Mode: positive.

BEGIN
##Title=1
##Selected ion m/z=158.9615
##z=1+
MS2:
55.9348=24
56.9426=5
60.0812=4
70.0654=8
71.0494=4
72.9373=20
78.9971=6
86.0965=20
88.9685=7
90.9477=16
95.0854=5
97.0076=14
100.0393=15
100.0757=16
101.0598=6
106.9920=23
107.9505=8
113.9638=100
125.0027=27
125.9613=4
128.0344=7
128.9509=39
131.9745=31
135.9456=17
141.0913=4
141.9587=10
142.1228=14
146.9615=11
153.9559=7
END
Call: Reads as inorganic or metal-containing ion. Observed at 31 s.

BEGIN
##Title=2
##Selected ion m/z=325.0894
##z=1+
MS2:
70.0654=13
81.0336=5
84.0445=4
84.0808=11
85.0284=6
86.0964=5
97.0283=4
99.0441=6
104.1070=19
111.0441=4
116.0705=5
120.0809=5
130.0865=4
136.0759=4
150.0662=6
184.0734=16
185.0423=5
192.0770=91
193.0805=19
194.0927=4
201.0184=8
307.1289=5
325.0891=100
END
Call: Fragments with one fitting formula: 120.0809 C8H10N+, 116.0705 C5H10NO2+, 104.1070 C5H14NO+, 99.0441 C5H7O2+, 86.0964 C5H12N+, 85.0284 C4H5O2+, 84.0808 C5H10N+, 81.0336 C5H5O+, 70.0654 C4H8N+. Observed at 29 s.

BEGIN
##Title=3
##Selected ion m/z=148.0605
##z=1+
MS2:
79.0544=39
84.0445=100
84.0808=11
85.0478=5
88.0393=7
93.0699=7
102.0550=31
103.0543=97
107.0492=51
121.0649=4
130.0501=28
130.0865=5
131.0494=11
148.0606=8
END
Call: [M+H]+ of C5H9NO4, probably glutamic acid, NC(CCC(=O)O)C(=O)O. Some main peaks are unassigned, so the spectrum may be mixed. Observed at 30 s.

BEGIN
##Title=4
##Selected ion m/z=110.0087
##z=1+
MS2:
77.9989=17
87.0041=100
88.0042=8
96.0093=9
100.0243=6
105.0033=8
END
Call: Likely magnesium adduct ion: MgC3H4NO2+. Observed at 29 s.

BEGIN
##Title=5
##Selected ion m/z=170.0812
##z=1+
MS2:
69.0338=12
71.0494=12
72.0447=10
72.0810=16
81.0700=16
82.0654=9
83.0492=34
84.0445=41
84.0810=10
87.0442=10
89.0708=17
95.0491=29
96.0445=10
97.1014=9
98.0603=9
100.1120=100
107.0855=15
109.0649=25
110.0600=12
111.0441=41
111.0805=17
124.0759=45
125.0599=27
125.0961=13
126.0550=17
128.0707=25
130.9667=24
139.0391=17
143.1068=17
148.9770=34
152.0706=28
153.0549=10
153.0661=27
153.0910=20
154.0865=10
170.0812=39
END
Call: The ion is C8H12NO3+. Observed at 28 s.
Peaks:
170.0812 precursor
153.0549 C8H9O3+ loss of NH3
152.0706 C8H10NO2+ loss of H2O
139.0391 C7H7O3+ loss of CH5N
128.0707 C6H10NO2+ loss of C2H2O
126.0550 C6H8NO2+ loss of C2H4O
125.0599 C7H9O2+ loss of CH3NO
124.0759 C7H10NO+ loss of CH2O2
111.0805 C7H11O+ loss of CHNO2
111.0441 C6H7O2+ loss of C2H5NO
110.0600 C6H8NO+ loss of C2H4O2
109.0649 C7H9O+ loss of CH3NO2
98.0603 C5H8NO+ loss of C3H4O2
96.0445 C5H6NO+ loss of C3H6O2
95.0491 C6H7O+ loss of C2H5NO2
87.0442 C4H7O2+ loss of C4H5NO
84.0810 C5H10N+ loss of C3H2O3
84.0445 C4H6NO+ loss of C4H6O2
83.0492 C5H7O+ loss of C3H5NO2
82.0654 C5H8N+ loss of C3H4O3
81.0700 C6H9+ loss of C2H3NO3
72.0810 C4H10N+ loss of C4H2O3
72.0447 C3H6NO+ loss of C5H6O2
71.0494 C4H7O+ loss of C4H5NO2
69.0338 C4H5O+ loss of C4H7NO2

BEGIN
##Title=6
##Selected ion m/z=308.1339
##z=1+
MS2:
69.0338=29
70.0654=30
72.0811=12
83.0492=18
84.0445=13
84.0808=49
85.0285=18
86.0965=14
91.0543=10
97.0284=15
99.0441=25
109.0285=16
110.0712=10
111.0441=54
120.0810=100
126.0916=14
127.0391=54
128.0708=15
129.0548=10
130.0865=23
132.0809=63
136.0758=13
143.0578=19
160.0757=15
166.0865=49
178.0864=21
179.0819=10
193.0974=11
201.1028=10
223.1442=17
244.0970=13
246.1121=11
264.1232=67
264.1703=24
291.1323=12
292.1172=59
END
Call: Ion formula probably C12H22NO8+. Observed at 29 s.
Ranked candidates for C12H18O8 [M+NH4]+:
0.14 Osmundalin, CC1OC(=O)C=CC1OC1OC(CO)C(O)C(O)C1O
0.05 COCC1OC(OC(C)=O)C(OC(C)=O)C1OC(C)=O
0.03 CC(=O)OC1OC(C)C(OC(C)=O)C(OC(C)=O)C1O
0.78 something else
Peaks:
178.0864 C10H12NO2+ loss of C2H10O6
166.0865 C9H12NO2+ loss of C3H10O6
160.0757 C10H10NO+ loss of C2H12O7
136.0758 C8H10NO+ loss of C4H12O7
132.0809 C9H10N+ loss of C3H12O8
130.0865 C6H12NO2+ loss of C6H10O6
129.0548 C6H9O3+ loss of C6H13NO5
128.0708 C6H10NO2+ loss of C6H12O6
127.0391 C6H7O3+ loss of C6H15NO5
126.0916 C7H12NO+ loss of C5H10O7
120.0810 C8H10N+ loss of C4H12O8
111.0441 C6H7O2+ loss of C6H15NO6
109.0285 C6H5O2+ loss of C6H17NO6
99.0441 C5H7O2+
97.0284 C5H5O2+
91.0543 C7H7+
86.0965 C5H12N+
85.0285 C4H5O2+
84.0808 C5H10N+
84.0445 C4H6NO+
83.0492 C5H7O+
72.0811 C4H10N+
70.0654 C4H8N+
69.0338 C4H5O+

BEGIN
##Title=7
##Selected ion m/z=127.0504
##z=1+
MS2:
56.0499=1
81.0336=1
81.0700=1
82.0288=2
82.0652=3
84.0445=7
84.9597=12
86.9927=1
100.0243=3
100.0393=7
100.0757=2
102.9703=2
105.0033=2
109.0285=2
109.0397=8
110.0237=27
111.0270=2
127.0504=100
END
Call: [M+H]+ of C5H6N2O2, probably Thymine, Cc1cnc(O)nc1O. Observed at 29 s.
Ranked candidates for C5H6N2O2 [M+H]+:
0.86 Thymine, Cc1cnc(O)nc1O
0.14 something else
Peaks:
127.0504 precursor
110.0237 C5H4NO2+ loss of NH3
109.0397 C5H5N2O+ loss of H2O
100.0393 C4H6NO2+ loss of HCN
84.0445 C4H6NO+ loss of HNCO
82.0288 C4H4NO+ loss of CH3NO
56.0499 C3H6N+ loss of C2HNO2

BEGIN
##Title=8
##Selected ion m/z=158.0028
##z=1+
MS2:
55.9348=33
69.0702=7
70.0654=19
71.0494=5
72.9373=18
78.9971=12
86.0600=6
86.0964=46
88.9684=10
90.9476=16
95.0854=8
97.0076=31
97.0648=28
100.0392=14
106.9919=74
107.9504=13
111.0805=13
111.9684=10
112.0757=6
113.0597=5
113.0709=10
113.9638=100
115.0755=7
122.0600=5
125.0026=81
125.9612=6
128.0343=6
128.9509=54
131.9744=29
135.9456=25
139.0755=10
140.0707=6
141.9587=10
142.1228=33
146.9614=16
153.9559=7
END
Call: Likely iron adduct ion: FeC5H10O2+. Observed at 28 s.

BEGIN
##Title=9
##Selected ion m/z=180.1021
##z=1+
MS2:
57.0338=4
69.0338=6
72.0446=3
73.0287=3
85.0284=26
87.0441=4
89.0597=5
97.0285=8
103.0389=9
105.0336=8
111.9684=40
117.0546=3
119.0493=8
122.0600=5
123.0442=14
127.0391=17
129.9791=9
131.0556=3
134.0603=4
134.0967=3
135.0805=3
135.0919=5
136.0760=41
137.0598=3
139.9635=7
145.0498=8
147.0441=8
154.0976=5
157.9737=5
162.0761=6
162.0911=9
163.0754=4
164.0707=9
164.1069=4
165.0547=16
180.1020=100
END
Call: Precursor loses NH3 to 163.0754, H2O to 162.0911. Fragments with one fitting formula: 164.1069 C10H14NO+, 162.0911 C10H12NO+, 137.0598 C8H9O2+, 136.0760 C8H10NO+, 135.0919 C8H11N2+, 135.0805 C9H11O+, 134.0967 C9H12N+, 123.0442 C7H7O2+, 122.0600 C7H8NO+, 97.0285 C5H5O2+, 87.0441 C4H7O2+, 85.0284 C4H5O2+, 73.0287 C3H5O2+, 72.0446 C3H6NO+, 69.0338 C4H5O+, 57.0338 C3H5O+. Observed at 28 s.

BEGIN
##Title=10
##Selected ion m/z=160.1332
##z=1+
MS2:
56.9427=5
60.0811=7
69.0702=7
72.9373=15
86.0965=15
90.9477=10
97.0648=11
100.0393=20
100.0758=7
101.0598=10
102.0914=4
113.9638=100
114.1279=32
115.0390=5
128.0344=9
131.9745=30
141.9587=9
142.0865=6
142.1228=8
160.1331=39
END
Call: The ion is C8H18NO2+. Some main peaks are unassigned, so the spectrum may be mixed. Observed at 28 s.

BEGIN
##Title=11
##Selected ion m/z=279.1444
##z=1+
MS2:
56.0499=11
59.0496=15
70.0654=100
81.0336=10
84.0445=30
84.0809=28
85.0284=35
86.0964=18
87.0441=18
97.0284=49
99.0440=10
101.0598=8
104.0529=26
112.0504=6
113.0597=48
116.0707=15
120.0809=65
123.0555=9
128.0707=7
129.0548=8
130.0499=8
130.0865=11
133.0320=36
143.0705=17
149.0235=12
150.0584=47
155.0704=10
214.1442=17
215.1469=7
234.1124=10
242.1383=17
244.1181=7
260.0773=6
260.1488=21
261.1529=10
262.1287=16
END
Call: Fragments with one fitting formula: 143.0705 C7H11O3+, 130.0865 C6H12NO2+, 130.0499 C5H8NO3+, 129.0548 C6H9O3+, 128.0707 C6H10NO2+, 123.0555 C6H7N2O+, 120.0809 C8H10N+, 116.0707 C5H10NO2+, 113.0597 C6H9O2+, 112.0504 C4H6N3O+, 101.0598 C5H9O2+, 99.0440 C5H7O2+, 87.0441 C4H7O2+, 86.0964 C5H12N+, 85.0284 C4H5O2+, 84.0809 C5H10N+, 84.0445 C4H6NO+, 70.0654 C4H8N+, 59.0496 C3H7O+, 56.0499 C3H6N+. Observed at 30 s.

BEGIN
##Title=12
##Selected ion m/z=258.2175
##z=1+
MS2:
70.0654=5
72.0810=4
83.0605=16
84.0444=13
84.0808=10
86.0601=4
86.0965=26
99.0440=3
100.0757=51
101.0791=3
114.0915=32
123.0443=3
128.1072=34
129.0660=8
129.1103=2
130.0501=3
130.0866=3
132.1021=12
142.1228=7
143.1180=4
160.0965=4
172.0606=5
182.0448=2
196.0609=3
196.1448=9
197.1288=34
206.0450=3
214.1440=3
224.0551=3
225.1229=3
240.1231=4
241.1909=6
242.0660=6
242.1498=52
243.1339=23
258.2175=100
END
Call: Ion C13H28N3O2+, likely [M+H]+ of C13H27N3O2; structure open. Observed at 32 s.
Ranked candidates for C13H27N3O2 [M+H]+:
0.12 CCCC(=O)NCCCCNCCCNC(C)=O (in silico)
0.05 CCCC(=O)NCCCNCCCCNC(C)=O (in silico)
0.83 something else
Peaks:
258.2175 precursor
241.1909 C13H25N2O2+ loss of NH3
196.1448 C10H18N3O+ loss of C3H10O
143.1180 C7H15N2O+ loss of C6H13NO
142.1228 C8H16NO+ loss of C5H12N2O
132.1021 C6H14NO2+ loss of C7H14N2
130.0866 C6H12NO2+ loss of C7H16N2
129.0660 C5H9N2O2+ loss of C8H19N
128.1072 C7H14NO+ loss of C6H14N2O
123.0443 C7H7O2+ loss of C6H21N3
114.0915 C6H12NO+ loss of C7H16N2O
100.0757 C5H10NO+ loss of C8H18N2O
99.0440 C5H7O2+ loss of C8H21N3
86.0965 C5H12N+ loss of C8H16N2O2
86.0601 C4H8NO+ loss of C9H20N2O
84.0808 C5H10N+ loss of C8H18N2O2
84.0444 C4H6NO+ loss of C9H22N2O
83.0605 C4H7N2+ loss of C9H21NO2
72.0810 C4H10N+ loss of C9H18N2O2
70.0654 C4H8N+ loss of C9H20N2O2

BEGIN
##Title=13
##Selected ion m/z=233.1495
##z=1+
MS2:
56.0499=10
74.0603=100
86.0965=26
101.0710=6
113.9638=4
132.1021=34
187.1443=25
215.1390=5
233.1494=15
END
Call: Ion C10H21N2O4+, likely [M+H]+ of C10H20N2O4; structure open. Likely class: Carboxylic acids and derivatives. Observed at 33 s.
Ranked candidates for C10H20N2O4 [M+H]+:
0.30 Threonylleucine, CC(C)CC(NC(=O)C(N)C(C)O)C(=O)O
0.10 Thr-Ile, CCC(C)C(NC(=O)C(N)C(C)O)C(=O)O
0.60 something else
Peaks:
233.1494 precursor
215.1390 C10H19N2O3+ loss of H2O
187.1443 C9H19N2O2+ loss of CH2O2
132.1021 C6H14NO2+ loss of C4H7NO2
101.0710 C4H9N2O+ loss of C6H12O3
86.0965 C5H12N+ loss of C5H9NO4
74.0603 C3H8NO+ loss of C7H13NO3
56.0499 C3H6N+ loss of C7H15NO4

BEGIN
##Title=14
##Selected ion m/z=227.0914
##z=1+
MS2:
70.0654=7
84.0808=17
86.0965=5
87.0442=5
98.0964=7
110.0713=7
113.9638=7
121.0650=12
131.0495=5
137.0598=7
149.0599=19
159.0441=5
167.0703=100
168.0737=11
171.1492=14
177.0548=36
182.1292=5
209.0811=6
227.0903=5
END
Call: Precursor loses C2H4O2 to 167.0703. Fragments with one fitting formula: 137.0598 C8H9O2+, 121.0650 C8H9O+, 110.0713 C5H8N3+, 84.0808 C5H10N+, 70.0654 C4H8N+. Observed at 27 s.

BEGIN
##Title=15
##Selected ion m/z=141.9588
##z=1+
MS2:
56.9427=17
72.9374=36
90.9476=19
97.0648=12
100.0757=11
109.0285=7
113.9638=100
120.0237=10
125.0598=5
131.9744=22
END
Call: Reads as inorganic or metal-containing ion. Observed at 30 s.
